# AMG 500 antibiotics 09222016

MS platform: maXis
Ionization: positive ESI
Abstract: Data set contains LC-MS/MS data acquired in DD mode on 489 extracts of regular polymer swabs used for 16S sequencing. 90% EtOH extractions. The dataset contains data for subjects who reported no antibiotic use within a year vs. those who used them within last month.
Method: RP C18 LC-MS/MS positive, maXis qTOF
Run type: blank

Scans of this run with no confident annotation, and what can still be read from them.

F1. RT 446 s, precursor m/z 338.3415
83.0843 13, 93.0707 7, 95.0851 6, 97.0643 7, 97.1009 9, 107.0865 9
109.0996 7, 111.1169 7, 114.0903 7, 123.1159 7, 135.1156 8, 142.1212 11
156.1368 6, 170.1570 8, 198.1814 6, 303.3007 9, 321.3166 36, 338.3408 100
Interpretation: The ion is C22H44NO+. A better scan would help confirm this.

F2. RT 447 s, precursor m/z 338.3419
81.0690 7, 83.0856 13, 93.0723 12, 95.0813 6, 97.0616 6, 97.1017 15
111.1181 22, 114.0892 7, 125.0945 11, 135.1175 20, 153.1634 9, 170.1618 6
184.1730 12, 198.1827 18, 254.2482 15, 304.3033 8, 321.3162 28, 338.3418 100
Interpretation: The ion is C22H44NO+.

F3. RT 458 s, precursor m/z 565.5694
105.0714 4, 136.1136 4, 171.1123 5 = C8H15N2O2+, 281.2959 31 = C18H37N2+, 282.2801 100 = C18H36NO+, 282.9251 4
283.2174 3, 299.3055 35 = C18H39N2O+, 300.3098 7, 309.3266 17 = C20H41N2+, 310.3097 99 = C20H40NO+, 311.3142 22
327.3389 23 = C20H43N2O+, 359.2404 4, 523.4576 4, 563.3914 5, 563.4923 4, 565.5678 53 = precursor
Interpretation: Likely N-[2-(hexadecanoylamino)ethyl]octadecanamide, CCCCCCCCCCCCCCCCCC(=O)NCCNC(=O)CCCCCCCCCCCCCCC or a close isomer (C36H72N2O2, [M+H]+). Confidence 0.72.
Ranked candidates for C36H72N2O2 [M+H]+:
72% N-[2-(hexadecanoylamino)ethyl]octadecanamide, CCCCCCCCCCCCCCCCCC(=O)NCCNC(=O)CCCCCCCCCCCCCCC
28% not listed

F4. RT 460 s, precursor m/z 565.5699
281.2985 22, 282.2798 96 = C18H36NO+, 283.2838 16, 298.7061 3, 299.3049 56 = C18H39N2O+, 300.3074 16
309.3241 34, 310.3116 74 = C20H40NO+, 311.3130 19, 312.3153 3, 327.3372 43 = C20H43N2O+, 328.3434 10
329.3451 4, 547.5587 5 = C36H71N2O+ (loss of H2O), 562.3759 3, 563.3823 6, 563.4860 3, 565.5676 100 = precursor
Interpretation: Likely N-[2-(hexadecanoylamino)ethyl]octadecanamide, CCCCCCCCCCCCCCCCCC(=O)NCCNC(=O)CCCCCCCCCCCCCCC or a close isomer (C36H72N2O2, [M+H]+). Confidence 0.71.
Ranked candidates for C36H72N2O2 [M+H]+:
71% N-[2-(hexadecanoylamino)ethyl]octadecanamide, CCCCCCCCCCCCCCCCCC(=O)NCCNC(=O)CCCCCCCCCCCCCCC
29% not listed

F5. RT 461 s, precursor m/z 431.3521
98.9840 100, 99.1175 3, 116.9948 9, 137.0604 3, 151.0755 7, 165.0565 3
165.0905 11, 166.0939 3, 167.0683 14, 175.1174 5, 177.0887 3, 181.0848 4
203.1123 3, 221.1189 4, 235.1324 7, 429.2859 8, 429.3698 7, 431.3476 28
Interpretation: Tentative composition C28H47O3+. A better scan would help confirm this. Some main peaks are unassigned, so the spectrum may be mixed.

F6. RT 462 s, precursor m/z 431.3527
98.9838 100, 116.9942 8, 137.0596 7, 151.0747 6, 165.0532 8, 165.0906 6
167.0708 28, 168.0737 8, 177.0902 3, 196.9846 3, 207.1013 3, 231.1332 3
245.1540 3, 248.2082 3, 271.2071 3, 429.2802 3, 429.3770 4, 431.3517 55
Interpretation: The ion is C28H47O3+. A better scan would help confirm this. Some main peaks are unassigned, so the spectrum may be mixed.

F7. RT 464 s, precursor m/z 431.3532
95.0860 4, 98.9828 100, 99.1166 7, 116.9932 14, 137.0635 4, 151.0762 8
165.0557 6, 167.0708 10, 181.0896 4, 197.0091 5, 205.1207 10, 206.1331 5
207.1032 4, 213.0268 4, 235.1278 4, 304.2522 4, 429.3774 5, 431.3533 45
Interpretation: The ion is C28H47O3+. A better scan would help confirm this. Some main peaks are unassigned, so the spectrum may be mixed.

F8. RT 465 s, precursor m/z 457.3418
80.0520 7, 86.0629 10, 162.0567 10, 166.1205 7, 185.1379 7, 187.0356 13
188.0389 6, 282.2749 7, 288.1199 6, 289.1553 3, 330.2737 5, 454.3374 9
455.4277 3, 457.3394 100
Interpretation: Tentative composition C24H51NaO4P+. This ion alone may not settle the call.

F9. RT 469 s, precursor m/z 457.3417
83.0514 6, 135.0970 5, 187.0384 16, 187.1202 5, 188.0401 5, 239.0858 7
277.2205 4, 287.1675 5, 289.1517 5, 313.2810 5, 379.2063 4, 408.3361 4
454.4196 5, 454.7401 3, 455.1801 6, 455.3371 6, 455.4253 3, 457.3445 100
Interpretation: The ion is C24H51NaO4P+. This ion alone may not settle the call.

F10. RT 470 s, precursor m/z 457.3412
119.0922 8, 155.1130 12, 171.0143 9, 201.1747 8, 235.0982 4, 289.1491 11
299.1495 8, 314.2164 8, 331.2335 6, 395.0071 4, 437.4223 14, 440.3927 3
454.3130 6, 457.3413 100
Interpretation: Tentative composition C24H51NaO4P+. This ion alone may not settle the call.

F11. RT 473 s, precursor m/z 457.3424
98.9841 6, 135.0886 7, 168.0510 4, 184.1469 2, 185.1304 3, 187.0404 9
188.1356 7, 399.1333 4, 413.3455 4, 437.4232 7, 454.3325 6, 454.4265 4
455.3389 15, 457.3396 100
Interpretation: Tentative composition C24H51NaO4P+. This ion alone may not settle the call.

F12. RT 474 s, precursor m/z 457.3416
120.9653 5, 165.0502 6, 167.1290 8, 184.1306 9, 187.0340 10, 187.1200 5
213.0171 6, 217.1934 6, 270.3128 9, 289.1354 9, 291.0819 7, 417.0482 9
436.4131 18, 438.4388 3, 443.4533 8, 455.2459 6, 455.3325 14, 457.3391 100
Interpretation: Tentative composition C24H51NaO4P+. This ion alone may not settle the call.

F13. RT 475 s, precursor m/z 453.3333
98.9837 46, 138.1236 6, 142.0389 5, 187.0383 100 = C11H7O3+, 188.0380 7, 205.0316 5
205.0480 6, 225.1593 7, 289.1558 2, 313.2750 7 = C19H37O3+, 321.2092 4, 387.8370 3
440.3193 3, 451.1815 5, 453.3380 53 = precursor
Interpretation: Tentative composition C30H45O3+. A better scan would help confirm this. Confidence 0.67.

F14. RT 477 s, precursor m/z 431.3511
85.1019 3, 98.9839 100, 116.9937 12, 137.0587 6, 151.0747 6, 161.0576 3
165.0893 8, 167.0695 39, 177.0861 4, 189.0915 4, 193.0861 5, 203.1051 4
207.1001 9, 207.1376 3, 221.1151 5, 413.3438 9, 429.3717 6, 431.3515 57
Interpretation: Tentative composition C28H47O3+. A better scan would help confirm this. Some main peaks are unassigned, so the spectrum may be mixed.

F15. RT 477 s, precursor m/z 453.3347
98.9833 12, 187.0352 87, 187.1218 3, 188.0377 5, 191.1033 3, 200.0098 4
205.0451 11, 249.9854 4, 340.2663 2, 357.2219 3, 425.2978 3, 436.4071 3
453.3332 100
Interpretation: Tentative composition C30H45O3+. A better scan would help confirm this. Some main peaks are unassigned, so the spectrum may be mixed.

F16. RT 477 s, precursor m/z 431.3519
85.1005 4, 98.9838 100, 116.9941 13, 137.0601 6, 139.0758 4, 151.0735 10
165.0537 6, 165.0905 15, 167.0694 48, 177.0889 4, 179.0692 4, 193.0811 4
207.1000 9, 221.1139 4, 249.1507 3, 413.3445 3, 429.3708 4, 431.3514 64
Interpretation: Tentative composition C28H47O3+. A better scan would help confirm this.

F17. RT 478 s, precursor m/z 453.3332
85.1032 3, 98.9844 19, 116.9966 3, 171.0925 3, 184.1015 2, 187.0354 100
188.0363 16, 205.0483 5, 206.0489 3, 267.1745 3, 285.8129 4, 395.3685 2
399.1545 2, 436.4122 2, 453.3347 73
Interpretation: Tentative composition C30H45O3+. A better scan would help confirm this. Some main peaks are unassigned, so the spectrum may be mixed.

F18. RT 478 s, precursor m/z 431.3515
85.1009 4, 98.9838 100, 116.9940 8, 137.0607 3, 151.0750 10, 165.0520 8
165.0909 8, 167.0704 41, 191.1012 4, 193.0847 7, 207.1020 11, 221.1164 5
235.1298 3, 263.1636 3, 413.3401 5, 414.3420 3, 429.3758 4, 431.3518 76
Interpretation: Tentative composition C28H47O3+. A better scan would help confirm this.

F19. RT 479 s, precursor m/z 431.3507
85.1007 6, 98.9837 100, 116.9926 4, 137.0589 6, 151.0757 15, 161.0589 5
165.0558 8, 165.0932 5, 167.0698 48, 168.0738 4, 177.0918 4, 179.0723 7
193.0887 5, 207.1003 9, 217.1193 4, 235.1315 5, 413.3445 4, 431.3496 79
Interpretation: Tentative composition C28H47O3+. A better scan would help confirm this.

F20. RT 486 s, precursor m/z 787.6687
81.0309 2, 87.0450 2, 108.0855 2, 117.0901 10 = C6H13O2+, 175.1350 4, 176.1362 1
184.0726 8, 185.0757 1, 204.1556 1, 233.1771 2, 283.2640 70 = C18H35O2+, 284.2671 12
291.2134 2, 311.2955 100 = C20H39O2+, 312.2967 24, 313.3001 3, 443.3782 1, 785.5185 1
Interpretation: Tentatively CCCCCCCCCCCCCCCCCC(=O)OCCOCCOCCOCCOCCOCCOC(=O)CCCCCCCCCCCCCCC or a related isomer (C46H90O9, [M+H]+). Confidence 0.64.
Ranked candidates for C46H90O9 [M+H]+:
64% CCCCCCCCCCCCCCCCCC(=O)OCCOCCOCCOCCOCCOCCOC(=O)CCCCCCCCCCCCCCC
36% not listed

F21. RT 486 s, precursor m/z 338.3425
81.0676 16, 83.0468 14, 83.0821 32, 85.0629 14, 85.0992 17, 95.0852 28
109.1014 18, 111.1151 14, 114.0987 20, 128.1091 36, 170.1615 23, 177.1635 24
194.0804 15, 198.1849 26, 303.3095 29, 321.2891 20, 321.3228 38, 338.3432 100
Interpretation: Tentative composition C22H44NO+. Some main peaks are unassigned, so the spectrum may be mixed.

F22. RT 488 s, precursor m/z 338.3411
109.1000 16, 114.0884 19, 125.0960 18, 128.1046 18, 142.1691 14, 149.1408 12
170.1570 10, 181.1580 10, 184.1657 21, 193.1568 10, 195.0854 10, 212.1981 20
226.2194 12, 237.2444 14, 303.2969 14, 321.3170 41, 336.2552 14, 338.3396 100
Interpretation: A weak lead: FA 22:1 amide, C22H43NO, [M+H]+.

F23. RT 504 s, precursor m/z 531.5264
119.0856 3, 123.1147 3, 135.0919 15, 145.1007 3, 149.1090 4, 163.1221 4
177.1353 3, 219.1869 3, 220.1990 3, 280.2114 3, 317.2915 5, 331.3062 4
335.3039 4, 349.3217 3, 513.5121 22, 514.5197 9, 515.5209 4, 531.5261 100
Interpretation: Formula candidates: C35H67N2O+, score 0.32.

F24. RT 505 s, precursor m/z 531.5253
91.0530 3, 122.0865 3, 123.1168 4 = C9H15+, 135.0927 7, 136.0973 11, 137.1075 4 = C8H13N2+
147.0909 4 = C9H11N2+, 161.1048 4, 177.1386 5 = C11H17N2+, 261.2331 5 = C17H29N2+, 291.2664 4 = C20H35O+, 317.2970 10 = C21H37N2+
335.3039 4 = C21H39N2O+, 345.3272 3 = C23H41N2+, 349.3223 3 = C22H41N2O+, 513.5141 45 = C35H65N2+ (loss of H2O), 514.5146 9, 531.5236 100 = precursor
Interpretation: Tentative composition C35H67N2O+. Confidence 0.58.

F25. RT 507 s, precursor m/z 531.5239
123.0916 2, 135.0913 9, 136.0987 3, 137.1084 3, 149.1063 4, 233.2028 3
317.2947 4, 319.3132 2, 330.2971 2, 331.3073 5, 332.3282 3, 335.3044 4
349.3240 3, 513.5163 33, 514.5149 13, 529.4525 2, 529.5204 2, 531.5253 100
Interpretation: Unassigned.
